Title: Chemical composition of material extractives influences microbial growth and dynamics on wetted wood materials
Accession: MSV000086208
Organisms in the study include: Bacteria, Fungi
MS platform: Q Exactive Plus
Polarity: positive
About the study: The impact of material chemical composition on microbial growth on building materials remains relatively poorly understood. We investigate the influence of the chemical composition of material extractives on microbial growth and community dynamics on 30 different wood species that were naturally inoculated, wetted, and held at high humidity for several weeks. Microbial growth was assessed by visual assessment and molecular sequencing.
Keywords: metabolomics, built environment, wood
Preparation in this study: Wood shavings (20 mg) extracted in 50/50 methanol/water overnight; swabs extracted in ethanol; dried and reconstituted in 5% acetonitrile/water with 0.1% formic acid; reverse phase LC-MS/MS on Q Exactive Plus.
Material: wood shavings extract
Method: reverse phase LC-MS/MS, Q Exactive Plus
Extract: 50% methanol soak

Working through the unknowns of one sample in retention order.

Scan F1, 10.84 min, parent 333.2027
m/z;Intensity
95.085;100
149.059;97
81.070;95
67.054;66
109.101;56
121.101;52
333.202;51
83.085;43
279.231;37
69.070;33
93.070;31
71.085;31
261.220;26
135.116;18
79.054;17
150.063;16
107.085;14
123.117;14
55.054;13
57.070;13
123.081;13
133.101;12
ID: Tentative composition C18H30NaO4+.
Annotated peaks: 55.054: C4H7+ | 57.070: C4H9+ | 67.054: C5H7+ | 69.070: C5H9+ | 71.085: C5H11+ | 79.054: C6H7+ | 81.070: C6H9+ | 83.085: C6H11+ | 93.070: C7H9+ | 95.085: C7H11+ | 107.085: C8H11+ | 109.101: C8H13+ | 121.101: C9H13+ | 123.081: C8H11O+ | 123.117: C9H15+ | 133.101: C10H13+ | 135.116: C10H15+ | 149.059: C9H9O2+ | 333.202: precursor

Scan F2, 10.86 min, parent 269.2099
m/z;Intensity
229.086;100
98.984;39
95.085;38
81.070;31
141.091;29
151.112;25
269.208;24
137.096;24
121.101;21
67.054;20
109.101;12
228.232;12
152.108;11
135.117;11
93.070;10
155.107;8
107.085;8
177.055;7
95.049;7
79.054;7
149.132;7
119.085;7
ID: Tentative composition C16H29O3+.
Annotated peaks: 67.054: C5H7+ | 79.054: C6H7+ | 81.070: C6H9+ | 93.070: C7H9+ | 95.049: C6H7O+ | 95.085: C7H11+ | 107.085: C8H11+ | 109.101: C8H13+ | 119.085: C9H11+ | 121.101: C9H13+ | 135.117: C10H15+ | 137.096: C9H13O+ | 141.091: C8H13O2+ | 149.132: C11H17+ | 151.112: C10H15O+ | 155.107: C9H15O2+ | 269.208: precursor

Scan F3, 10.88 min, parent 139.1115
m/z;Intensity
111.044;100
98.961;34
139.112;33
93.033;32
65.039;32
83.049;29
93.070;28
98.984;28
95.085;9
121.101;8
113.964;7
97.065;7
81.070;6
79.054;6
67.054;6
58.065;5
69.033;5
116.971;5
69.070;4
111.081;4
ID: The ion is C9H15O+. Some main peaks are unassigned, so the spectrum may be mixed.

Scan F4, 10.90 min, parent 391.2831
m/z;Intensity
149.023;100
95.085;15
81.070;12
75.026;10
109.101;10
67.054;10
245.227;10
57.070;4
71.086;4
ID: C24H39O4+; most likely C24H38O4 as [M+H]+. No structure assigned.
Possible structures for C24H38O4 [M+H]+ (probability): Dioctyl Phthalate, CCCCCCCCOC(=O)c1ccccc1C(=O)OCCCCCCCC: 11% | not listed: 89%
Annotated peaks: 57.070: C4H9+ | 67.054: C5H7+ | 71.086: C5H11+ | 81.070: C6H9+ | 95.085: C7H11+ | 109.101: C8H13+ | 149.023: C8H5O3+ | 245.227: C18H29+

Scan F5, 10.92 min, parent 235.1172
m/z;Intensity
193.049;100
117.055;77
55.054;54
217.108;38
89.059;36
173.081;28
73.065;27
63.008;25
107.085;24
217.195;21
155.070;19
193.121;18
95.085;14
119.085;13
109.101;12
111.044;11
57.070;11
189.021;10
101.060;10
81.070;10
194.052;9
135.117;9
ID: C10H19O6+; most likely C10H18O6 as [M+H]+. No structure assigned.
Annotated peaks: 55.054: C4H7+ | 57.070: C4H9+ | 63.008: CH3O3+ | 73.065: C4H9O+ | 81.070: C6H9+ | 89.059: C4H9O2+ | 95.085: C7H11+ | 101.060: C5H9O2+ | 107.085: C8H11+ | 109.101: C8H13+ | 111.044: C6H7O2+ | 117.055: C5H9O3+ | 119.085: C9H11+ | 155.070: C8H11O3+ | 173.081: C8H13O4+ | 217.108: C10H17O5+

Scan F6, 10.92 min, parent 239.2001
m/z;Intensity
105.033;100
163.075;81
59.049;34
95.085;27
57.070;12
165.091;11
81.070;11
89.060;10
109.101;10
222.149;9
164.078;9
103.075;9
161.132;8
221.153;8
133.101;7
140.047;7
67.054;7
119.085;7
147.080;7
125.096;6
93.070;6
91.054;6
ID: C15H27O2+; most likely C15H26O2 as [M+H]+. No structure assigned.

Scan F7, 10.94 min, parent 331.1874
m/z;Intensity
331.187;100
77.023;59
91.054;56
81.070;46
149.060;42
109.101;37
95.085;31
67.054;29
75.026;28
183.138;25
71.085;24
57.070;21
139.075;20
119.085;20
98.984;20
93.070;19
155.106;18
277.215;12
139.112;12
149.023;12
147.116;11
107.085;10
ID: Tentative composition C18H28NaO4+.
Annotated peaks: 57.070: C4H9+ | 67.054: C5H7+ | 71.085: C5H11+ | 77.023: C2H5O3+ | 81.070: C6H9+ | 91.054: C7H7+ | 93.070: C7H9+ | 95.085: C7H11+ | 107.085: C8H11+ | 109.101: C8H13+ | 119.085: C9H11+ | 139.075: C8H11O2+ | 139.112: C9H15O+ | 147.116: C11H15+ | 149.023: C8H5O3+ | 149.060: C9H9O2+ | 155.106: C9H15O2+ | 183.138: C11H19O2+ | 331.187: precursor

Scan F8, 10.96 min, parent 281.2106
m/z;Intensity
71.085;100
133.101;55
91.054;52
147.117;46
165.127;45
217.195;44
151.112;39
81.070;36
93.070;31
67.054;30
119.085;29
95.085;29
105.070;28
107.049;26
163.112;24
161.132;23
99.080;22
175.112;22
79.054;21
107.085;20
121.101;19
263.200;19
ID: Tentatively the lipid FA 17:3;O (C17H28O3, [M+H]+).
Annotated peaks: 67.054: C5H7+ | 71.085: C5H11+ | 79.054: C6H7+ | 81.070: C6H9+ | 91.054: C7H7+ | 93.070: C7H9+ | 95.085: C7H11+ | 99.080: C6H11O+ | 105.070: C8H9+ | 107.049: C7H7O+ | 107.085: C8H11+ | 119.085: C9H11+ | 121.101: C9H13+ | 133.101: C10H13+ | 147.117: C11H15+ | 151.112: C10H15O+ | 161.132: C12H17+ | 163.112: C11H15O+ | 165.127: C11H17O+ | 217.195: C16H25+ | 263.200: C17H27O2+

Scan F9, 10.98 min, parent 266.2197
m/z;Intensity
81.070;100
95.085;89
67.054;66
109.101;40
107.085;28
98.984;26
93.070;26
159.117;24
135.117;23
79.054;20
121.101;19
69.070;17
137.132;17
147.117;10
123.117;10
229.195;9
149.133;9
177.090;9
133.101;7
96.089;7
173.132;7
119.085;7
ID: Fragments with one fitting formula: 69.070 C5H9+.

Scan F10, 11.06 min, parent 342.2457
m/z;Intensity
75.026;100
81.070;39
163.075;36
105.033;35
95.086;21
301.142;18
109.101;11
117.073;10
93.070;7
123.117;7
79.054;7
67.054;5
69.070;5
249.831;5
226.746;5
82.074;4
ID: Tentative formulas, best first: C19H36NO2S+, score 0.88. If right, neutral C19H35NO2S, [M+H]+. If C19H36NO2S+: main product ions: 163.075 C10H11O2+, 123.117 C9H15+, 117.073 C6H13S+, 109.101 C8H13+, 105.033 C7H5O+, 95.086 C7H11+, 93.070 C7H9+, 81.070 C6H9+, 79.054 C6H7+, 75.026 C3H7S+, 69.070 C5H9+, 67.054 C5H7+.

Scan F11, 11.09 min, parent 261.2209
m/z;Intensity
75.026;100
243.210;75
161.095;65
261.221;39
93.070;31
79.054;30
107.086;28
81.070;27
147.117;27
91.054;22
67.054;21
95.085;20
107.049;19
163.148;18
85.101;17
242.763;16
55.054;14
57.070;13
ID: The ion is C18H29O+. Likely class: Fatty Acyls.
Annotated peaks: 55.054: C4H7+ | 57.070: C4H9+ | 67.054: C5H7+ | 79.054: C6H7+ | 81.070: C6H9+ | 85.101: C6H13+ | 91.054: C7H7+ | 93.070: C7H9+ | 95.085: C7H11+ | 107.049: C7H7O+ | 107.086: C8H11+ | 147.117: C11H15+ | 161.095: C11H13O+ | 163.148: C12H19+ | 243.210: C18H27+ | 261.221: precursor

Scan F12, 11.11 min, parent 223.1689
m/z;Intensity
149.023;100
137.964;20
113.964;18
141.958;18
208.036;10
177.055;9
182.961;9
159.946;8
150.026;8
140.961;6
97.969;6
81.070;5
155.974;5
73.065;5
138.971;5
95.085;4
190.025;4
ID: Tentative composition C14H23O2+. This spectrum alone may not be enough to confirm it. Some main peaks are unassigned, so the spectrum may be mixed.

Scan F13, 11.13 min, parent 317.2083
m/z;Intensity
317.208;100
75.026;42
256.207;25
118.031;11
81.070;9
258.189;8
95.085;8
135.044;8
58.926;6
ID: The ion is C18H30NaO3+. Another ion of the same compound would help confirm this.

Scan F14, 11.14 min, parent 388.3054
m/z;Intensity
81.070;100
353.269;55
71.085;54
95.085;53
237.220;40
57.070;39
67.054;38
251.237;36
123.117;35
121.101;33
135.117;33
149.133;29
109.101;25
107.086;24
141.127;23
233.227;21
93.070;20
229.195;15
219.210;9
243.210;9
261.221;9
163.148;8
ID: Likely the lipid MG 18:2;O (C21H38O5, [M+NH4]+).
Annotated peaks: 57.070: C4H9+ | 67.054: C5H7+ | 71.085: C5H11+ | 81.070: C6H9+ | 93.070: C7H9+ | 95.085: C7H11+ | 107.086: C8H11+ | 109.101: C8H13+ | 121.101: C9H13+ | 123.117: C9H15+ | 135.117: C10H15+ | 141.127: C9H17O+ | 149.133: C11H17+ | 163.148: C12H19+ | 237.220: C16H29O+ | 243.210: C18H27+ | 251.237: C17H31O+ | 261.221: C18H29O+ | 353.269: C21H37O4+

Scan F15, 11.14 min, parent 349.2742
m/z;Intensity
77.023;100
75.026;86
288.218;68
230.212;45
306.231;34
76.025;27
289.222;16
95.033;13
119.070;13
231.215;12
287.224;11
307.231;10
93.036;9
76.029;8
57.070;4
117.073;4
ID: Fragments with one fitting formula: 119.070 C5H11O3+, 77.023 C2H5O3+.

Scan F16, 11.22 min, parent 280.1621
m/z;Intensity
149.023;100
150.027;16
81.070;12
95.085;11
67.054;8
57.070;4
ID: Fragments with one fitting formula: 95.085 C7H11+, 81.070 C6H9+, 67.054 C5H7+.

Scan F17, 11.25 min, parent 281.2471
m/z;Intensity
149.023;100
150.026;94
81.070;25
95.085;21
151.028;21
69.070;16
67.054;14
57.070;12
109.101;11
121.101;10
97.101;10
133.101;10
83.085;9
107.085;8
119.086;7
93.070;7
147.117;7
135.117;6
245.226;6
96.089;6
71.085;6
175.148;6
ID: The ion is C18H33O2+. Some main peaks are unassigned, so the spectrum may be mixed.

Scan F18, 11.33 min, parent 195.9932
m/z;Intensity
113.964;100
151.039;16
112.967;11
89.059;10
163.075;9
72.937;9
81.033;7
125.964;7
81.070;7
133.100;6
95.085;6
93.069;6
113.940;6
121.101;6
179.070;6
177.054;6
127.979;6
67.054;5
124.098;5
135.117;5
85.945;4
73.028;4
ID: No confident match or formula.

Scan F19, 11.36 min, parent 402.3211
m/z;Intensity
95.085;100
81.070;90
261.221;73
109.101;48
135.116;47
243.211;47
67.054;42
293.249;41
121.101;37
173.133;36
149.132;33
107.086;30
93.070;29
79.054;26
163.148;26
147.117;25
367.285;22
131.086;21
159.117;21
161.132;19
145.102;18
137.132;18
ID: Tentative formulas, best first: C22H44NO5+, score 0.69. If C22H44NO5+: peaks explained: 367.285 C22H39O4+, 293.249 C19H33O2+, 173.133 C13H17+, 163.148 C12H19+, 161.132 C12H17+, 159.117 C12H15+, 149.132 C11H17+, 147.117 C11H15+, 145.102 C11H13+, 137.132 C10H17+, 135.116 C10H15+, 131.086 C10H11+, 121.101 C9H13+, 109.101 C8H13+, 107.086 C8H11+, 95.085 C7H11+, 93.070 C7H9+, 81.070 C6H9+, 79.054 C6H7+, 67.054 C5H7+. Losses from the precursor: H2O + NH3 to 367.285.

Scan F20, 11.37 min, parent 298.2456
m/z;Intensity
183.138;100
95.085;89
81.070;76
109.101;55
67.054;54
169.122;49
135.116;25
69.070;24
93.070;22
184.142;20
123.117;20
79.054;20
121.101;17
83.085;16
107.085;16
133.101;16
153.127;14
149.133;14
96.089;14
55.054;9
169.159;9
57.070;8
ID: Tentative composition C18H33O3+. What was isolated is the M+1 isotope of that ion.

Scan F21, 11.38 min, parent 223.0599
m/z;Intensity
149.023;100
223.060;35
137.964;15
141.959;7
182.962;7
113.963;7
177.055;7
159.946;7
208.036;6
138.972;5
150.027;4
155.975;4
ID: C11H11O5+; most likely C11H10O5 as [M+H]+. No structure assigned.
Possible structures for C11H10O5 [M+H]+ (probability): ethyl 2-(1,3-benzodioxol-5-yl)-2-oxoacetate, CCOC(=O)C(=O)c1ccc2c(c1)OCO2: 8% | 2-(2-oxopropoxycarbonyl)benzoic acid, CC(=O)COC(=O)c1ccccc1C(=O)O: 7% | 2-(oxiran-2-ylmethoxycarbonyl)benzoic acid, O=C(O)c1ccccc1C(=O)OCC1CO1: 4% | not listed: 81%
Annotated peaks: 149.023: C8H5O3+ | 177.055: C10H9O3+ | 223.060: precursor

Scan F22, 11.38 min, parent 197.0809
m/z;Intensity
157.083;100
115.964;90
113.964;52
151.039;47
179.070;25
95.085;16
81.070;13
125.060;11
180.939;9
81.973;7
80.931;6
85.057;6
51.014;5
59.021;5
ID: C10H13O4+; most likely C10H12O4 as [M+H]+. No structure assigned. Some main peaks are unassigned, so the spectrum may be mixed.
